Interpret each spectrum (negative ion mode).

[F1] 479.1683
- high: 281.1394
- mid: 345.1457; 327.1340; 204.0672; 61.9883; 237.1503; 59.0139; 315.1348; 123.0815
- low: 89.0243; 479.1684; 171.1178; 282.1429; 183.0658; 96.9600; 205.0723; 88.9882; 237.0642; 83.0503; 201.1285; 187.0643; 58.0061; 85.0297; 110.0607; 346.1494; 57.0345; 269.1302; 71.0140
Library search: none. No formula scored well. Low-mass fragments fit 171.1178 C13H15-, 123.0815 C8H11O-, 89.0243 C3H5O3-, 59.0139 C2H3O2-. Energy setting: 27.5.

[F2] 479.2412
- high: 311.2225 [C18H31O4-]; 479.2415 [precursor]
- mid: 293.2126 [C18H29O3-]; 78.9590 [O3P-]; 110.9853 [CH4O4P-]; 211.1339 [C12H19O3-]
- low: 171.1026 [C9H15O3-]; 167.0110 [C4H8O5P-]; 312.2265; 185.0222 [C4H10O6P-]; 197.1180 [C11H17O3-]; 199.1338; 193.1233; 59.0137; 129.0921
Ion C22H40O9P-, likely [M-H]- of C22H41O9P; structure open. Energy setting: 27.5.
Possible structures for C22H41O9P [M-H]- (probability): CCCCCC1OC1CC1OC1CCCCCCCC(=O)OCC(O)COP(=O)(O)OC (in silico) 15% | not listed 85%

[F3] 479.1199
- high: 229.0869 [C14H13O3-]; 61.9883; 129.0195 [C5H5O4-]; 85.0295 [C4H5O2-]; 223.0459 [C7H11O8-]
- mid: 205.0352 [C7H9O7-]; 111.0088 [C5H3O3-]; 255.0661 [C15H11O4-]; 273.0769 [C15H13O5-]; 214.0632 [C13H10O3-•]; 71.0138 [C3H3O2-]; 59.0138 [C2H3O2-]; 479.1169 [precursor]; 101.0244 [C4H5O3-]; 57.0345 [C3H5O-]
- low: 125.0246 [C6H5O3-]; 246.0534; 230.0909; 87.0087 [C3H3O3-]; 83.0139 [C4H3O2-]; 166.0633; 181.0877 [C10H13O3-]; 317.0567; 75.0088 [C2H3O3-]; 302.0328; 227.0712; 55.0188; 134.0610
Tentative composition C22H23O12-. Energy setting: 27.5.

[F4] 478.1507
- high: 289.0717 [C15H13O6-]
- mid: 61.9883; 109.0296 [C6H5O2-]; 125.0245 [C6H5O3-]; 245.0817 [C14H13O4-]; 123.0453 [C7H7O2-]; 203.0716 [C12H11O3-]; 59.0138 [C2H3O2-]; 229.0869 [C14H13O3-]; 290.0753; 129.0194 [C5H5O4-]
- low: 137.0244 [C7H5O3-]; 205.0507 [C11H9O4-]; 151.0402 [C8H7O3-]; 361.0929 [C18H17O8-]; 97.0296 [C5H5O2-]; 331.0830 [C17H15O7-]; 149.0243 [C8H5O3-]; 161.0608 [C10H9O2-]; 478.1500 [precursor]; 85.0294 [C4H5O2-]; 179.0348 [C9H7O4-]; 116.0506 [C8H6N-]; 165.0188 [C8H5O4-]; 83.0138 [C4H3O2-]; 167.0347 [C8H7O4-]; 223.0457; 139.0403
Tentative composition C26H24NO8-. Energy setting: 27.5.

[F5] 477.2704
- high: 59.0138 [C2H3O2-]
- low: 417.2501 [C21H37O8- (C2H4O2 lost)]; 71.0138 [C3H3O2-]; 197.1183 [C11H17O3-]; 61.9883; 161.0457 [C6H9O5-]; 169.0144 [C7H5O5-]; 125.0246 [C6H5O3-]; 101.0244 [C4H5O3-]; 89.0244; 315.0494; 85.0294
Ion C23H41O10-, likely [M+CH3COO]- of C21H38O8; structure open. Likely class: Prenol lipids. Energy setting: 27.5.

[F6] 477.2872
- high: 171.1027 [C9H15O3-]; 249.1494 [C15H21O3-]; 477.2870 [precursor]
- mid: 459.2751 [C27H39O6- (H2O lost)]; 403.2489 [C24H35O5- (C3H6O2 lost)]; 385.2386 [C24H33O4- (C3H8O3 lost)]; 233.1548 [C15H21O2-]; 211.1339 [C12H19O3-]; 209.1181 [C12H17O3-]
- low: 83.0504 [C5H7O-]; 231.1394 [C15H19O2-]; 111.0815 [C7H11O-]; 125.0973 [C8H13O-]; 460.2766; 205.1593 [C14H21O-]; 59.0139 [C2H3O2-]; 172.1064; 221.1553 [C14H21O2-]; 375.2552 [C23H35O4-]; 97.0661; 215.1440; 109.0659; 250.1539; 305.1765; 441.2661; 137.0972; 341.2492; 367.2269
Tentative composition C27H41O7-. Energy setting: 27.5.

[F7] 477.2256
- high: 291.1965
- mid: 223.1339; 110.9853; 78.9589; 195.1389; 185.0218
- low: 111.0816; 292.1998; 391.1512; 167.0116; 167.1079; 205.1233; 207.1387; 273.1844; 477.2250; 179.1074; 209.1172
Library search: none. Ranked ion formulas (unconfirmed): C22H38O9P-, score 0.84. The first would be C22H39O9P as [M-H]-. Assuming C22H38O9P-: peaks explained: 291.1965 C18H27O3-, 223.1339 C13H19O3-, 205.1233 C13H17O2-, 195.1389 C12H19O2-, 185.0218 C4H10O6P-, 167.1079 C10H15O2-, 167.0116 C4H8O5P-, 111.0816 C7H11O-, 110.9853 CH4O4P-, 78.9589 O3P-. Energy setting: 27.5.

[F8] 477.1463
- high: 135.0300 [C4H7O5-]
- mid: 75.0087 [C2H3O3-]
- low: 89.0244 [C3H5O3-]; 59.0138; 72.9931
Tentative composition C16H29O16-. Energy setting: 27.5.

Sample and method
Study organism: Saraca dives
Acquired on: Q Exactive
Project: Reference metabolome of Saraca dives, several tissues, redundant spectra removed
